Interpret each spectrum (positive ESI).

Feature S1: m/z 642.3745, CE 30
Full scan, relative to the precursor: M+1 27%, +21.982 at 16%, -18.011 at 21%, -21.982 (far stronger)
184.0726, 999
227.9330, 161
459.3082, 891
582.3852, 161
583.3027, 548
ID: Ion formula probably C31H58NNaO9P+. (p = 0.61). Observed at 209 s.

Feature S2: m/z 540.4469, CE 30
81.0697, 65 (C6H9+)
84.0808, 74
88.1119, 132
89.0596, 299
102.0911, 999
102.1281, 71
123.1165, 368 (C9H15+)
133.0859, 306
137.0109, 61
177.1124, 82
202.1078, 243 (C9H16NO4+)
277.7926, 53
284.1841, 122
285.1848, 60
320.9000, 56
327.2023, 97
334.7272, 131
375.7693, 78
406.3188, 63
476.3213, 70
485.2876, 89
ID: Composition C28H62NO8+; not identified further. A better scan would help confirm this. (p = 0.97) The spectrum may be mixed. Observed at 209 s.

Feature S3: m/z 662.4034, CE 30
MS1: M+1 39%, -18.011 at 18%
123.1166, 47 (C9H15+)
184.0732, 999 (C5H15NO4P+)
216.1228, 108 (C10H18NO4+)
662.4035, 70 (C33H61NO10P+ (precursor))
ID: C33H61NO10P+; most likely C33H60NO10P as [M+H]+. No structure assigned. (p = 0.87). Observed at 210 s.

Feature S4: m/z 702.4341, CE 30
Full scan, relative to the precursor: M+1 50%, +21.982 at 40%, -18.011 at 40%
89.0596, 98
133.0857, 76
184.0731, 999 (C5H15NO4P+)
702.4401, 45 (C36H65NO10P+ (precursor))
ID: Tentatively the lipid PS 30:3 (C36H64NO10P, [M+H]+). (p = 0.54). Observed at 210 s.

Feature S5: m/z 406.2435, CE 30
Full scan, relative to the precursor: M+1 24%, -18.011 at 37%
50.0775, 666
88.1119, 999 (C5H14N+)
99.0438, 811 (C5H7O2+)
165.9749, 659
ID: Ion formula probably C19H36NO8+. This ion alone may not settle the call. (p = 0.65). Observed at 210 s.

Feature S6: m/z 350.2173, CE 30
57.0698, 599 (C4H9+)
71.0855, 559 (C5H11+)
85.1011, 999 (C6H13+)
89.0598, 594 (C4H9O2+)
151.0967, 944 (C6H15O4+ (loss of C10H17NO3))
ID: Ion formula probably C16H32NO7+. (p = 0.62) The spectrum may be mixed. Observed at 210 s.

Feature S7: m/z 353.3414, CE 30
69.0697, 736 (C5H9+)
83.0856, 759 (C6H11+)
95.0852, 806 (C7H11+)
97.1013, 583 (C7H13+)
109.1012, 994 (C8H13+)
111.1168, 583 (C8H15+)
113.1265, 371
123.0806, 350 (C8H11O+)
123.1166, 999 (C9H15+)
151.1482, 405 (C11H19+)
163.1492, 483
286.3341, 340
ID: C23H45O2+; most likely C23H44O2 as [M+H]+. No structure assigned. (p = 0.72) The spectrum may be mixed. Observed at 210 s.

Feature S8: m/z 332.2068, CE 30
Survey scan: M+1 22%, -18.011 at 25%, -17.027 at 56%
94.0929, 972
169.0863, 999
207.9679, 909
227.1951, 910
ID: Ion formula probably C16H30NO6+. A better scan would help confirm this. Much of the strong signal is not assigned to this ion. Observed at 211 s.

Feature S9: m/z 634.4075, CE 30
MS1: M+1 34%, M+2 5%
184.0733, 999 (C5H15NO4P+)
634.4026, 52 (C32H61NO9P+ (precursor))
ID: Tentatively the lipid PC 24:2;O (C32H60NO9P, [M+H]+). (p = 0.85). Observed at 211 s.

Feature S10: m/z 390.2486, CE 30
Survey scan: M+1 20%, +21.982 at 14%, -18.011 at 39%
74.0961, 493 (C4H12N+)
77.0926, 525
123.0805, 586 (C8H11O+)
149.0239, 999 (C8H5O3+)
266.2282, 501
ID: Ion formula probably C19H36NO7+. A better scan would help confirm this. (p = 0.90). Observed at 211 s.

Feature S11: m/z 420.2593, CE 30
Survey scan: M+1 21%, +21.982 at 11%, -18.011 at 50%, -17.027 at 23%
69.0002, 647
88.1116, 734 (C5H14N+)
97.0649, 686 (C6H9O+)
99.0439, 843 (C5H7O2+)
109.0737, 706
123.0805, 999 (C8H11O+)
127.9744, 856 (C4O5+•)
140.9715, 690
200.1019, 762
ID: Ion formula probably C20H38NO8+. A better scan would help confirm this. (p = 0.75). Observed at 211 s.

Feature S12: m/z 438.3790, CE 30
52.8926, 148
71.0854, 185 (C5H11+)
89.0597, 999
99.0437, 245 (C5H7O2+)
101.0593, 152 (C5H9O2+)
133.0861, 751
239.1495, 627 (C10H23O6+ (loss of C13H29N))
379.2832, 321
380.3139, 258
415.8359, 182
ID: C23H52NO6+; most likely C23H48O6 as [M+NH4]+. No structure assigned. Class: Organooxygen compounds. (p = 0.88) The spectrum may be mixed. Observed at 211 s.
Possible structures for C23H48O6 [M+NH4]+ (probability): 2-[2-[2-[2-(2-tridecoxyethoxy)ethoxy]ethoxy]ethoxy]ethanol, CCCCCCCCCCCCCOCCOCCOCCOCCOCCO, p=0.15 | CCCCCCCCCCCC(C)OCCOCCOCCOCCOCCO (in silico), p=0.05 | something else, p=0.80

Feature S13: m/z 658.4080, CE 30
86.0963, 42 (C5H12N+)
89.0594, 201
133.0857, 182
177.1123, 75
184.0732, 999 (C5H15NO4P+)
658.4052, 76 (C34H61NO9P+ (precursor))
ID: Tentatively the lipid PS O-28:4 (C34H60NO9P, [M+H]+). (p = 0.57) The spectrum may be mixed. Observed at 211 s.

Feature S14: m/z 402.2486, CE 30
54.9322, 626
82.9531, 668
88.1123, 999 (C5H14N+)
102.1282, 654 (C6H16N+)
109.1008, 639 (C8H13+)
127.1117, 662 (C8H15O+)
291.9982, 619
ID: Ion formula probably C20H36NO7+. A better scan would help confirm this. (p = 0.79) The spectrum may be mixed. Observed at 212 s.

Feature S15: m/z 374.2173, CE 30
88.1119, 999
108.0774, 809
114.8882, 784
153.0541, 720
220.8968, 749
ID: Ion formula probably C18H32NO7+. A better scan would help confirm this. The spectrum may be mixed. Observed at 212 s.

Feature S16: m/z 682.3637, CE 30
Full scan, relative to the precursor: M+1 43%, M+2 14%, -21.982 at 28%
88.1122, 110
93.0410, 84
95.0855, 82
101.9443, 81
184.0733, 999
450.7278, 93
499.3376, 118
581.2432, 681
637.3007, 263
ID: By mass alone: 95.0855 C7H11+, 88.1122 C5H14N+. Formula candidates: C35H58NO8P2+ (score 0.38, explains 67%). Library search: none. Observed at 212 s.

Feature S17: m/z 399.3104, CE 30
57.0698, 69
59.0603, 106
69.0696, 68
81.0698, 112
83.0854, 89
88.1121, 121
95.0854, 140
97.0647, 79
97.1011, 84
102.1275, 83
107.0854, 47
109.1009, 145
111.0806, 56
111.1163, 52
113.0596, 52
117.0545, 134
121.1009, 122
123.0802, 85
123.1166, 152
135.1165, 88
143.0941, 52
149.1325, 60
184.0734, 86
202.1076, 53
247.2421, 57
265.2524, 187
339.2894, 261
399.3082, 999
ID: Neutral losses: C2H4O2 to 339.2894. By mass alone: 149.1325 C11H17+, 135.1165 C10H15+, 123.1166 C9H15+, 123.0802 C8H11O+, 121.1009 C9H13+, 117.0545 C5H9O3+, 113.0596 C6H9O2+, 111.1163 C8H15+, 111.0806 C7H11O+, 109.1009 C8H13+, 107.0854 C8H11+, 102.1275 C6H16N+, 97.1011 C7H13+, 97.0647 C6H9O+, 95.0854 C7H11+, 88.1121 C5H14N+, 83.0854 C6H11+, 81.0698 C6H9+, 69.0696 C5H9+, 59.0603 C2H7N2+, 57.0698 C4H9+. No formula scored well. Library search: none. The spectrum may be mixed. Observed at 213 s.

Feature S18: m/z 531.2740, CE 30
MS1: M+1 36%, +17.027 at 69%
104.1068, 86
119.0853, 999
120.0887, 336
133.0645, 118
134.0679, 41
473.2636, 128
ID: By mass alone: 119.0853 C9H11+, 104.1068 C5H14NO+. No formula scored well. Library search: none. Observed at 213 s.

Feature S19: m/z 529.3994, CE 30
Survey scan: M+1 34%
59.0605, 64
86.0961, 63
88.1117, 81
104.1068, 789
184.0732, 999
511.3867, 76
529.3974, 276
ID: Formula candidates: C32H53N2O4+ (score 0.87, explains 80%). Under C32H53N2O4+: fragment formulas: 104.1068 C5H14NO+, 88.1117 C5H14N+, 86.0961 C5H12N+, 59.0605 C2H7N2+. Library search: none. Observed at 213 s.

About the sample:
MS platform: Thermo Orbitrap ID-X Tribrid
This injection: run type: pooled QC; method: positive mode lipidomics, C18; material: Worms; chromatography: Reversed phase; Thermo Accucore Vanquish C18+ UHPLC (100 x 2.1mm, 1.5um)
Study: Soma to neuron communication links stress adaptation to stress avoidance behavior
